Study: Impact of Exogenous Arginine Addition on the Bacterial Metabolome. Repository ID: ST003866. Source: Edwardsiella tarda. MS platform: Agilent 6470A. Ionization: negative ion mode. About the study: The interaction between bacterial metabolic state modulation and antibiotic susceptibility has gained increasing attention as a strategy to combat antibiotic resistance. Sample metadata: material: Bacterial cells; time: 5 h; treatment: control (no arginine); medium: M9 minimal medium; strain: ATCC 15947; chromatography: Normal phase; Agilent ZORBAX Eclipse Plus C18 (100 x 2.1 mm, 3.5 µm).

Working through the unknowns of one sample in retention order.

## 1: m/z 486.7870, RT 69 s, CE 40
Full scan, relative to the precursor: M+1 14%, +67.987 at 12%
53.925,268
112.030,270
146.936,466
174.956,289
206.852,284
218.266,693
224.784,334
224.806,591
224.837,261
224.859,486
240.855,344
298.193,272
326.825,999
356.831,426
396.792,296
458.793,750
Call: Likely inorganic or metal-containing ion.

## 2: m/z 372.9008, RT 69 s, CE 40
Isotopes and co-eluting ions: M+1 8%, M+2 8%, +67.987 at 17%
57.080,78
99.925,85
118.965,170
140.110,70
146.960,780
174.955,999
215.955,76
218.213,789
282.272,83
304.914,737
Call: Likely inorganic or metal-containing ion.

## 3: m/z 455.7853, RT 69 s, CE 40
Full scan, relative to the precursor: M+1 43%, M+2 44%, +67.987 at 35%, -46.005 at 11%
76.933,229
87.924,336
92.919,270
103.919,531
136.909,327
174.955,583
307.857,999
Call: Likely inorganic or metal-containing ion.

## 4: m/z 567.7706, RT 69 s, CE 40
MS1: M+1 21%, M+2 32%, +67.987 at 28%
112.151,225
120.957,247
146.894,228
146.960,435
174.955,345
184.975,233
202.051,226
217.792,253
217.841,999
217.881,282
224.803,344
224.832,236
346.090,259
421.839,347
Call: Likely inorganic or metal-containing ion.

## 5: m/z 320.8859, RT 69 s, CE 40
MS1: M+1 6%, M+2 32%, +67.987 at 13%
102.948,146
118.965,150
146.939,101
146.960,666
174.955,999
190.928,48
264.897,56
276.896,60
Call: Likely inorganic or metal-containing ion.

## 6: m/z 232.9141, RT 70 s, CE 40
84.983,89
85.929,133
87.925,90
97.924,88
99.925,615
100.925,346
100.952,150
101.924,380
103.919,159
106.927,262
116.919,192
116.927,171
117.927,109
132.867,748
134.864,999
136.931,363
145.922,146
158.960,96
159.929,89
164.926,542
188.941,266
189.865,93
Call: Likely inorganic or metal-containing ion. The spectrum may be mixed.

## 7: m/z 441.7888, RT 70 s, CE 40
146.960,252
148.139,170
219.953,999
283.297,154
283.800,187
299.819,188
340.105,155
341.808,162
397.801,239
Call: Likely inorganic or metal-containing ion. The spectrum may be mixed.

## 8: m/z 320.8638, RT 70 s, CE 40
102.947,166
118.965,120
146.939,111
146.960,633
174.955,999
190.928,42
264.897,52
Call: Likely inorganic or metal-containing ion. The spectrum may be mixed.

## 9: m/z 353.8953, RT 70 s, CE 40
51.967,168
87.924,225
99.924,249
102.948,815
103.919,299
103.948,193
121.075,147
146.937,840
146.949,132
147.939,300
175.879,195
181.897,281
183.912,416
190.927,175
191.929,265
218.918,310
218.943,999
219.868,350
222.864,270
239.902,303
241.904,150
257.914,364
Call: Likely inorganic or metal-containing ion. The spectrum may be mixed.

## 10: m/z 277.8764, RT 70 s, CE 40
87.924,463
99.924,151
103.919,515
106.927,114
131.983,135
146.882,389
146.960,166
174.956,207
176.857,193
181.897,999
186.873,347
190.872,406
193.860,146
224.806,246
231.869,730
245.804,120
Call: Likely inorganic or metal-containing ion. The spectrum may be mixed.

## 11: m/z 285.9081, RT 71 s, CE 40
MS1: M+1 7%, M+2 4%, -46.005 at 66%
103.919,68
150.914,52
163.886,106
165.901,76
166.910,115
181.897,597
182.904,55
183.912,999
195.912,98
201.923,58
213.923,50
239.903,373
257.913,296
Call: Likely inorganic or metal-containing ion.

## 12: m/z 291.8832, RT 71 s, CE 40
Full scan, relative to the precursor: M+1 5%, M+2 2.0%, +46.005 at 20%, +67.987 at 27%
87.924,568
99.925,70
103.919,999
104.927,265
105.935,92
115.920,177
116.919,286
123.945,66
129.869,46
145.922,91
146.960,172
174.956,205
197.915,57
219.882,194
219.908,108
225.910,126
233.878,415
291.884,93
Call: Likely inorganic or metal-containing ion.

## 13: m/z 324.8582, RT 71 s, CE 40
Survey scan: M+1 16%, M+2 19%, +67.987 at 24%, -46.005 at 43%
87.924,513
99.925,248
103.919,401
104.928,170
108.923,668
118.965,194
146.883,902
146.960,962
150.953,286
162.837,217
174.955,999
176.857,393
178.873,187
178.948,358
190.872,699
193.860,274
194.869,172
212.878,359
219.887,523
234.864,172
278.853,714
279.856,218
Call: Likely inorganic or metal-containing ion.

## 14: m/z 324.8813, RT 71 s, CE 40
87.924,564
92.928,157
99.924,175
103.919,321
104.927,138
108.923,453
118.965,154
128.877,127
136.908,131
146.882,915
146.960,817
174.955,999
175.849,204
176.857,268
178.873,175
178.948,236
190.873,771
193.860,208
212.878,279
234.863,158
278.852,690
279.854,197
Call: Likely inorganic or metal-containing ion. The spectrum may be mixed.

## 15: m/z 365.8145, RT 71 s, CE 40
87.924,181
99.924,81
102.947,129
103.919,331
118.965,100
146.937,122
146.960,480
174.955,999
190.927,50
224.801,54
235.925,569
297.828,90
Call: Likely inorganic or metal-containing ion. The spectrum may be mixed.

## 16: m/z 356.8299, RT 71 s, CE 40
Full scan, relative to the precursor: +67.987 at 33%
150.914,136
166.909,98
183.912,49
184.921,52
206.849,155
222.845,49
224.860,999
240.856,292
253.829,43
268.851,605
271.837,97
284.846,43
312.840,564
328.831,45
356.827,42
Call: Likely inorganic or metal-containing ion.

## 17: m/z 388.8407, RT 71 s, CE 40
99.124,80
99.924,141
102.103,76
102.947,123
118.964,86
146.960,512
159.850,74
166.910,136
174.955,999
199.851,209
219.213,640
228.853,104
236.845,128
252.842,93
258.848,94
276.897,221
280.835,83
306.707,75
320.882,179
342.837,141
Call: Likely inorganic or metal-containing ion. The spectrum may be mixed.

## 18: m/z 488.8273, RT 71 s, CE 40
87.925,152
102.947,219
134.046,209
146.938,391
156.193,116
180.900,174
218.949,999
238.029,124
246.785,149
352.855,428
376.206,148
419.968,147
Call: Likely inorganic or metal-containing ion. The spectrum may be mixed.

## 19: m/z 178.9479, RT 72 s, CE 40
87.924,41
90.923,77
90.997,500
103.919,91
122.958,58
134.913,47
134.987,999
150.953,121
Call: Likely inorganic or metal-containing ion. The spectrum may be mixed.

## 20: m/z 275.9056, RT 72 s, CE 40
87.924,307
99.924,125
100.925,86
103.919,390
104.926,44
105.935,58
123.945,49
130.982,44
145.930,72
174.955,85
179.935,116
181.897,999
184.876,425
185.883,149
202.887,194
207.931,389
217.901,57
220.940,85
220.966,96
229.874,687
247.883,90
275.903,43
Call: Likely inorganic or metal-containing ion. The spectrum may be mixed.

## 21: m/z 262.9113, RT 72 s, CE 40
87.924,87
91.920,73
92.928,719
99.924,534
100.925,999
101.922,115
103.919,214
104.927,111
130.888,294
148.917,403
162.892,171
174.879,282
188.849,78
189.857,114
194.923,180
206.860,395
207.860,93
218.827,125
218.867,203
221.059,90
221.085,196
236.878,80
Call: Likely inorganic or metal-containing ion. The spectrum may be mixed.

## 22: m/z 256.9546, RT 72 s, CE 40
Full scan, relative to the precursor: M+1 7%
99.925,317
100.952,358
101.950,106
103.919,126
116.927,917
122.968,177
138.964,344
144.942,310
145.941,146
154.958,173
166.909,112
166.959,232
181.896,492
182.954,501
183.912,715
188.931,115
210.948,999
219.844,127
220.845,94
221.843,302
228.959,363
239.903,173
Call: Likely inorganic or metal-containing ion.
